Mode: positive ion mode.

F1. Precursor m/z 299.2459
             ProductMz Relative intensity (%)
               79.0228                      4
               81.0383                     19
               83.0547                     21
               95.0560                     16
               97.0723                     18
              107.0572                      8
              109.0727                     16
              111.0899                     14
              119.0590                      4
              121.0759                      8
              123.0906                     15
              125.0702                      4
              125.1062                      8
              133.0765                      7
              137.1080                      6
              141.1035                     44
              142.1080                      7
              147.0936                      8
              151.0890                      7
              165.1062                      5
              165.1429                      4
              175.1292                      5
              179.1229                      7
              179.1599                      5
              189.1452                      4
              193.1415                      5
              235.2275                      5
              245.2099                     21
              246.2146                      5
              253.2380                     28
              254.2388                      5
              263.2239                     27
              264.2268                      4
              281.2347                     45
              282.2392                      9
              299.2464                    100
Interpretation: Mass differences fit H2O to 281.2347, 2 H2O to 263.2239, CH2O2 to 253.2380. Small ions: 137.1080 C8H13N2+, 121.0759 C7H9N2+. tR 6.5 min.

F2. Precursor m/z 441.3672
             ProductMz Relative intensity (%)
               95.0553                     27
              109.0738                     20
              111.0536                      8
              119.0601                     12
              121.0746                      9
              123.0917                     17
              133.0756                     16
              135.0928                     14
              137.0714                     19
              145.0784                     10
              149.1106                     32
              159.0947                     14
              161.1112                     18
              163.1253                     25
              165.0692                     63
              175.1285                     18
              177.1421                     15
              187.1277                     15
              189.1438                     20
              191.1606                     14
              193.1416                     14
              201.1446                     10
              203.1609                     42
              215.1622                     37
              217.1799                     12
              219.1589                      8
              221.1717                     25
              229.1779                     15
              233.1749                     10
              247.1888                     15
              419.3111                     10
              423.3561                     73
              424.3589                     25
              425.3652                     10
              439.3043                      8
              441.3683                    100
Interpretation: Mass differences fit H2O to 423.3561. Small ions: 137.0714 C7H9N2O+, 133.0756 C8H9N2+, 123.0917 C7H11N2+, 119.0601 C7H7N2+. tR 6.5 min.

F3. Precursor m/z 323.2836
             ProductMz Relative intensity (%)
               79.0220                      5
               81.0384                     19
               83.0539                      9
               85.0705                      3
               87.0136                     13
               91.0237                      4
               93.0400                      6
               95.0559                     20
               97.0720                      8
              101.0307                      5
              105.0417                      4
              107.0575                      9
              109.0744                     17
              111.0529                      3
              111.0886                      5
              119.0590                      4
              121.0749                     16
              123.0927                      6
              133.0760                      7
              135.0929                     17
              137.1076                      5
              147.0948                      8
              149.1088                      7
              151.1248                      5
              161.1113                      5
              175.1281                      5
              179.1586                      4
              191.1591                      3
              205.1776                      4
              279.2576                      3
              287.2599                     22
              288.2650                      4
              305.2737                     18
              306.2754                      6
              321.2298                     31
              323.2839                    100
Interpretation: Mass differences fit 2 H2O to 287.2599. tR 6.5 min.

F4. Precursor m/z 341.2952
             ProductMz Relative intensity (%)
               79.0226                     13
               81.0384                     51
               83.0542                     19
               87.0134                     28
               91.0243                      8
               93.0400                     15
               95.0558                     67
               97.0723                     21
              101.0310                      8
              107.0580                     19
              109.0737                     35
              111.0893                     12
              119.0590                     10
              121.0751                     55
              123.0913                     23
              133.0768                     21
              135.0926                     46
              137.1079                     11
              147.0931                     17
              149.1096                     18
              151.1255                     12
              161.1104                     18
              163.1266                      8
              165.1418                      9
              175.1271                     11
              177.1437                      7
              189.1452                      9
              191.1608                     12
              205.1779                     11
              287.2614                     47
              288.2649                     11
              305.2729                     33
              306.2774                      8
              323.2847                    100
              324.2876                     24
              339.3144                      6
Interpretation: Mass differences fit 2 H2O to 305.2729, 3 H2O to 287.2614. Small ions: 137.1079 C8H13N2+, 123.0913 C7H11N2+. tR 6.5 min.

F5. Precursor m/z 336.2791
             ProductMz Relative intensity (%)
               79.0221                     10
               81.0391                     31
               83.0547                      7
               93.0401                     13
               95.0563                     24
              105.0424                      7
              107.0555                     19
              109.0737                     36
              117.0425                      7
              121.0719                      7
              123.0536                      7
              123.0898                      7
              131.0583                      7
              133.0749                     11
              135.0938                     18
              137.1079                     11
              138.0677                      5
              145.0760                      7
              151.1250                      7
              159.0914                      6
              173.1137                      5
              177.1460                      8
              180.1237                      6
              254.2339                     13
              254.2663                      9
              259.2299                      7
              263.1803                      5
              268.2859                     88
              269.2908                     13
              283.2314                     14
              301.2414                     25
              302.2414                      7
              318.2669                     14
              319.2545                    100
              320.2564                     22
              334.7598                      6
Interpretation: Mass differences fit H2O to 318.2669, H2O + NH3 to 301.2414. tR 6.6 min.

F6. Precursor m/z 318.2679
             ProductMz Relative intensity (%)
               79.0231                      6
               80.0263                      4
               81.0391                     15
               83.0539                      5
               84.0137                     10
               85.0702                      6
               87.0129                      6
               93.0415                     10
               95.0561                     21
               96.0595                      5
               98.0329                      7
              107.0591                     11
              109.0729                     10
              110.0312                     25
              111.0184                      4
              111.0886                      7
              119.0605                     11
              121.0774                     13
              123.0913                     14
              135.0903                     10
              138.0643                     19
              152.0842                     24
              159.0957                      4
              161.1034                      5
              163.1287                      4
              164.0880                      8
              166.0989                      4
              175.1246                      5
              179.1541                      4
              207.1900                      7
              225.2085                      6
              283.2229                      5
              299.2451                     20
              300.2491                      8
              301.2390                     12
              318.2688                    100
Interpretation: Mass differences fit NH3 to 301.2390. Small ions: 111.0184 C4H3N2O2+. tR 6.6 min.

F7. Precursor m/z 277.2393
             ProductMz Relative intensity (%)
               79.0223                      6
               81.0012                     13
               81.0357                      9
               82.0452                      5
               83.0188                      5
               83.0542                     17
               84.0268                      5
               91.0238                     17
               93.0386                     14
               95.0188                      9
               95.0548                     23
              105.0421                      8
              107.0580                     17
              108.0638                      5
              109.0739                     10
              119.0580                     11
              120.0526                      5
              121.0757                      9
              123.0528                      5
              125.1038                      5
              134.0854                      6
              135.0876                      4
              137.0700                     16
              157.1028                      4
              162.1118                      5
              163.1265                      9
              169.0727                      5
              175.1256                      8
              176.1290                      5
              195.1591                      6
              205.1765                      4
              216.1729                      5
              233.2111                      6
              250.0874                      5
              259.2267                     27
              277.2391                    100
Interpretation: Mass differences fit H2O to 259.2267. Small ions: 121.0757 C7H9N2+. tR 6.6 min.

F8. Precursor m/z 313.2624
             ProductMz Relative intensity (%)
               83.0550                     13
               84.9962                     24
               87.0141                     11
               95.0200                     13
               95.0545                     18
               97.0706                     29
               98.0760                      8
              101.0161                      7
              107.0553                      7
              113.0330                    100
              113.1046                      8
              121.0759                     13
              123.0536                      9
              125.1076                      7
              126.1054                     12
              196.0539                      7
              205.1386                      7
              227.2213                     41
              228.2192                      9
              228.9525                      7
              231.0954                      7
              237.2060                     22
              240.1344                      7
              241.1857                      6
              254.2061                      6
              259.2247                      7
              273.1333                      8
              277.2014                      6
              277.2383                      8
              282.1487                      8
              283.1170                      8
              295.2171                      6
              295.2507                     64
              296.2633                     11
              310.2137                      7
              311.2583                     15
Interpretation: Mass differences fit H2O to 295.2507. Small ions: 125.1076 C7H13N2+, 121.0759 C7H9N2+. tR 6.7 min.

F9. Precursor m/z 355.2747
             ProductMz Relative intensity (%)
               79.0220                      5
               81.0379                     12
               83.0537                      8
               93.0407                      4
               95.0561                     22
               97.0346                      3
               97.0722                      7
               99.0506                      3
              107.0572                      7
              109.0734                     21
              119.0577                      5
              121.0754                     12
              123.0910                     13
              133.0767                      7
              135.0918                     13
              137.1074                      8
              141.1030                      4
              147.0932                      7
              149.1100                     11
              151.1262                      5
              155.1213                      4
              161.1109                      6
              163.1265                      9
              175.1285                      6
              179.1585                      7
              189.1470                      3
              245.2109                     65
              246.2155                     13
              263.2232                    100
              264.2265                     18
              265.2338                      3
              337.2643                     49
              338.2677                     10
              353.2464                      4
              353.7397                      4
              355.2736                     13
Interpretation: Small ions: 137.1074 C8H13N2+, 135.0918 C8H11N2+, 123.0910 C7H11N2+, 121.0754 C7H9N2+. tR 6.7 min.

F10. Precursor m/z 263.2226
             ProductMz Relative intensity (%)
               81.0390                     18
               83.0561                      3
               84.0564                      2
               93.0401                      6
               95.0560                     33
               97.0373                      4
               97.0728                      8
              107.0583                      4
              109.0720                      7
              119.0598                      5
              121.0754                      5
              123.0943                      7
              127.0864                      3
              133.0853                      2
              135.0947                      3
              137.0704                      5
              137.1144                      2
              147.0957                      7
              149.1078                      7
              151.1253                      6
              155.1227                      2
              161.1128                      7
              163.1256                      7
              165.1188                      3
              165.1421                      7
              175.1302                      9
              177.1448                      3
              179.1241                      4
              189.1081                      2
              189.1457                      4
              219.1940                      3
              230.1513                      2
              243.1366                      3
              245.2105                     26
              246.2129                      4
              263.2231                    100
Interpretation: Mass differences fit H2O to 245.2105. Small ions: 149.1078 C9H13N2+, 121.0754 C7H9N2+, 119.0598 C7H7N2+. tR 6.7 min.

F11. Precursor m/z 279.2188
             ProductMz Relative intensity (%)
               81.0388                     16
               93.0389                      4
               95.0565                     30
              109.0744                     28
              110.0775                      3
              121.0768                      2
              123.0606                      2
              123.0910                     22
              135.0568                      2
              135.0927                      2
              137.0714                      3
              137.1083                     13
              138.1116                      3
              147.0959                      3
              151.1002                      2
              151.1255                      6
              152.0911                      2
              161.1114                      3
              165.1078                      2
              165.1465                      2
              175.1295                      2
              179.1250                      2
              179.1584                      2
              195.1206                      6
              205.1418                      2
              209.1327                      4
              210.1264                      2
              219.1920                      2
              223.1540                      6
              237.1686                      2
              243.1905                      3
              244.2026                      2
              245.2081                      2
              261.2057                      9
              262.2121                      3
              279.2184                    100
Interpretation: Mass differences fit H2O to 261.2057, C4H8 to 223.1540. Small ions: 137.0714 C7H9N2O+, 123.0910 C7H11N2+. tR 6.8 min.

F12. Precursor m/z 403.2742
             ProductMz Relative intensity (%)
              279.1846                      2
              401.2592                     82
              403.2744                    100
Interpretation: Ranked ion formulas (unconfirmed): C27H35N2O+, score 0.10. tR 6.8 min.

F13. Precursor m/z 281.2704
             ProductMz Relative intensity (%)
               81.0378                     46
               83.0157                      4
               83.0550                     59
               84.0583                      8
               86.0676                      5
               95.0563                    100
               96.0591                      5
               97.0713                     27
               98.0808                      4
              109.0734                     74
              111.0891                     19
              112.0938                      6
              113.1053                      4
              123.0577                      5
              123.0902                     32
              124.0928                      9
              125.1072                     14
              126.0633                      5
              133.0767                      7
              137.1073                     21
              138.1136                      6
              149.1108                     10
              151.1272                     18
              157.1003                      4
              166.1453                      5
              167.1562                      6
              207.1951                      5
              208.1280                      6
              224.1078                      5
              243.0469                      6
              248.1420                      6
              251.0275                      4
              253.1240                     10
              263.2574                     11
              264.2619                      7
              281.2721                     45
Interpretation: Mass differences fit H2O to 263.2574. Small ions: 137.1073 C8H13N2+, 125.1072 C7H13N2+. tR 6.8 min.

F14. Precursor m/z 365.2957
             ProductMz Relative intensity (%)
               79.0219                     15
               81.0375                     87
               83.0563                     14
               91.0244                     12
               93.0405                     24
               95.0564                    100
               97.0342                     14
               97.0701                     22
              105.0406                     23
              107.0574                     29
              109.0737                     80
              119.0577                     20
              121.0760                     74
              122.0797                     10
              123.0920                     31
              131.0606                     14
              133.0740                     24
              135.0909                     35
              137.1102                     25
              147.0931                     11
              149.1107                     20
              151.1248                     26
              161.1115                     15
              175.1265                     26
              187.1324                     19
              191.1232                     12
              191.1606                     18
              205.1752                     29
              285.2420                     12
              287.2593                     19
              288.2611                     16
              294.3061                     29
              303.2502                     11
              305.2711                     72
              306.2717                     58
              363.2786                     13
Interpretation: Small ions: 135.0909 C8H11N2+, 131.0606 C8H7N2+, 123.0920 C7H11N2+, 121.0760 C7H9N2+. tR 6.9 min.

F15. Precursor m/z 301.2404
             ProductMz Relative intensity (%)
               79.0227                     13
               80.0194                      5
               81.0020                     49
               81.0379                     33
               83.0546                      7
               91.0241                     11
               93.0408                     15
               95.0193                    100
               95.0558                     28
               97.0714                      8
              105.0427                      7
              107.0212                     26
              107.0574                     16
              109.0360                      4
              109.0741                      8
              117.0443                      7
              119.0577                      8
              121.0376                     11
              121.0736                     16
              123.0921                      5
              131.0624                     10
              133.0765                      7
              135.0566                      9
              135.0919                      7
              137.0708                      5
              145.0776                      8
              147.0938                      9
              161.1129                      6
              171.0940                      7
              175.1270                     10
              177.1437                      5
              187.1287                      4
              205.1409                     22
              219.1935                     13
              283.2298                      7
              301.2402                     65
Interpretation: Small ions: 135.0919 C8H11N2+, 133.0765 C8H9N2+. tR 6.9 min.

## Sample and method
Organism or sample type: Homo sapiens
Instrument: maXis
Study design: Evaluation of a fecal sampling kit by LC-MS, comparing swab storage solutions of 95% versus 100% ethanol. Kit components (swabs, solutions) and solvents were run as blanks alongside human fecal swab samples.
Material: feces on swab
Treatment: storage in 100% ethanol
Title: 20200205 FecalKit LCMS Evaluation
